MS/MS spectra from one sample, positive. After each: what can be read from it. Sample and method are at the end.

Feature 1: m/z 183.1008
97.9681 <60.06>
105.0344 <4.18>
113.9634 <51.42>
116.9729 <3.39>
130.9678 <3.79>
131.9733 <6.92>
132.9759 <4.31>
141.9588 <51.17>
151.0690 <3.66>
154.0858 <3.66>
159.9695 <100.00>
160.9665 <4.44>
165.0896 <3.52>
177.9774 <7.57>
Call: Reads as inorganic or metal-containing ion. Confidence 0.80. RT = 11.6 min

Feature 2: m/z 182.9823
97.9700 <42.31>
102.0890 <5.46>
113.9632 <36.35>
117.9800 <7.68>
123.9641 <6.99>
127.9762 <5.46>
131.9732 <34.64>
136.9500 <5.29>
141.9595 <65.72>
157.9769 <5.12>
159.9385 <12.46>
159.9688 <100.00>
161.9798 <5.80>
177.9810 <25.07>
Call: Reads as inorganic or metal-containing ion. Confidence 0.80. RT = 11.8 min

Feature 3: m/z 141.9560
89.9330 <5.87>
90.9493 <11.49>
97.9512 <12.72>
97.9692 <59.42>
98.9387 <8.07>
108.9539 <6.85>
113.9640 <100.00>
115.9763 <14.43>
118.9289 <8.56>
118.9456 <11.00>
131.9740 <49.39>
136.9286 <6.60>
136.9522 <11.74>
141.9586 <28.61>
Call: Reads as inorganic or metal-containing ion. Confidence 0.80. RT = 12.0 min

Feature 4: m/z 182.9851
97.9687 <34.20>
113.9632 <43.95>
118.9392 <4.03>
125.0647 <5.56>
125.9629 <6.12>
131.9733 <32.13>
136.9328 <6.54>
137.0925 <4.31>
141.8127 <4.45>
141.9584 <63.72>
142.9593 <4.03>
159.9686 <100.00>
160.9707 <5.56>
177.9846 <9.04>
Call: Reads as inorganic or metal-containing ion. Confidence 0.80. RT = 11.6 min

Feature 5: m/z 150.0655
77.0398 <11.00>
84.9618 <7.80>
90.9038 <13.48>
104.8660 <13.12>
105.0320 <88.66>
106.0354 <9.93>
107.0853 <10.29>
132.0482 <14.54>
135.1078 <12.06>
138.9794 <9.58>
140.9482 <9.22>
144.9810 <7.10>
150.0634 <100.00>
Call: Ion formula probably C7H8N3O+. This scan alone may not settle the call. Confidence 0.82. RT = 11.9 min.
Possible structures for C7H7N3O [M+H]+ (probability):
- N-diazenylbenzamide, N=NNC(=O)c1ccccc1 0.13
- other 0.87

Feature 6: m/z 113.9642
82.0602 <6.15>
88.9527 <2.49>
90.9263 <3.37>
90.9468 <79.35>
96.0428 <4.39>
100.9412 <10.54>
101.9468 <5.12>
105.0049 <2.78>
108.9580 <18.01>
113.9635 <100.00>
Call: Reads as iron adduct ion (FeC2H4NO+). Confidence 0.96. RT = 12.0 min

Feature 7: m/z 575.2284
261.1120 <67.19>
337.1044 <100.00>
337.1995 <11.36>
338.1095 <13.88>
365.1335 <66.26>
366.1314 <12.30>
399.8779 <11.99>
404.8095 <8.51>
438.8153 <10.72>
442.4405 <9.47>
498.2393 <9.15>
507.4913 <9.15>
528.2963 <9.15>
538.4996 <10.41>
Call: Ion C31H36NaO9+, likely [M+Na]+ of C31H36O9; structure open. This scan alone may not settle the call. Confidence 0.72. RT = 11.9 min

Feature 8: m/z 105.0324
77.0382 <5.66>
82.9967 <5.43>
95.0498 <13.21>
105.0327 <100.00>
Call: Losses from the precursor: CO to 77.0382. Ion formula C7H5O+; adduct and structure open. This scan alone may not settle the call. RT = 12.0 min

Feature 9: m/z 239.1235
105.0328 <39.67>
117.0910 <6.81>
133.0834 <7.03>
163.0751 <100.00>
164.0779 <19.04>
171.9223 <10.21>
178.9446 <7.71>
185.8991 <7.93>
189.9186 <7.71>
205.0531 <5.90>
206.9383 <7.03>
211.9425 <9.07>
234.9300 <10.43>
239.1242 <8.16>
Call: Ion formula probably C11H20NaO4+. This scan alone may not settle the call. RT = 11.6 min

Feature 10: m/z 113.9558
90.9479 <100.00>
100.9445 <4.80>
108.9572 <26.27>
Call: Reads as inorganic or metal-containing ion. This scan alone may not settle the call. Confidence 0.68. RT = 12.1 min

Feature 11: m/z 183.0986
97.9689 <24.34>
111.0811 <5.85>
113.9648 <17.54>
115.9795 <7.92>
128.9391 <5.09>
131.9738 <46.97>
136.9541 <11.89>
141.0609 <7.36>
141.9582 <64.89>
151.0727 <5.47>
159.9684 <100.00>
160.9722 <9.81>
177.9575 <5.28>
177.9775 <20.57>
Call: Reads as inorganic or metal-containing ion. Confidence 0.80. RT = 11.7 min

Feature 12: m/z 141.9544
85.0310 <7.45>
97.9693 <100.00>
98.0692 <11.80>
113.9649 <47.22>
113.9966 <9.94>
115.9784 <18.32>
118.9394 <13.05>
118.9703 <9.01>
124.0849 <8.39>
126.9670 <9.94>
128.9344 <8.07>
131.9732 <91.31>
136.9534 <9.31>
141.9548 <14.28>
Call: Reads as inorganic or metal-containing ion. Confidence 0.80. RT = 12.0 min

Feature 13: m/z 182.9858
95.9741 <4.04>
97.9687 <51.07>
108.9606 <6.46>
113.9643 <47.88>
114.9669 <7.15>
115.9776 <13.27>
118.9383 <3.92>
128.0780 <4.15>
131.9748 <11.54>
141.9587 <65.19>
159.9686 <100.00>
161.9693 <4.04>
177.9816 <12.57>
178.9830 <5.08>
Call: Reads as inorganic or metal-containing ion. Confidence 0.80. RT = 12.2 min

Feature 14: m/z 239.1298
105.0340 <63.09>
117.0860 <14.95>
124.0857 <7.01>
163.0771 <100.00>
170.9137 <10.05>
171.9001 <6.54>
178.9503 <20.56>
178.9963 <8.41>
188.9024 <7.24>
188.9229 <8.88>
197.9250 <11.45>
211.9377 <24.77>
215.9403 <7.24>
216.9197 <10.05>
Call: Ion formula C13H19O4+; adduct and structure open. This scan alone may not settle the call. Much of the strong signal is not assigned to this ion. RT = 11.6 min

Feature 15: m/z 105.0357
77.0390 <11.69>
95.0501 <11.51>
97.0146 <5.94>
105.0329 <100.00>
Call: Ion formula probably C7H5O+. RT = 11.6 min

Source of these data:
Organism: Homo sapiens
Instrument: maXis
Preparation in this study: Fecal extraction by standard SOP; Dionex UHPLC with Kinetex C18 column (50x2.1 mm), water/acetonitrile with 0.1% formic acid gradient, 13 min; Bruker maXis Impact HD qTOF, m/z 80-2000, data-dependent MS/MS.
Material: feces
Dataset: Danone fermentation study
Keywords: fecal, fermentation, fermented foods
